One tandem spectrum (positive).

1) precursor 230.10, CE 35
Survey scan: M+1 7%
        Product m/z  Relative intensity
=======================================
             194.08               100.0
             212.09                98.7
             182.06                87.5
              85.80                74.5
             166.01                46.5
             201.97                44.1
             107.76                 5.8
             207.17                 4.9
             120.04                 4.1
Ion formula probably C10H16NO5+. The call may need more than this one scan. RT 4789 s.
Possible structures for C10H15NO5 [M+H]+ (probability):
- CC1OC(=O)C2(CO)N(C)C(=O)C(C)C12O 0.07
- Cc1ncc(CO)c(C(O)C(O)CO)c1O 0.06
- not listed 0.87

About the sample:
Species named by the depositors: Solanum lycopersicum
Instrument: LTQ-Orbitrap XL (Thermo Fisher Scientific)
This injection: dev stage: stage 3 fruit; organism: Solanum lycopersicum; tissue: fruit; isolate: KTP001
Dataset: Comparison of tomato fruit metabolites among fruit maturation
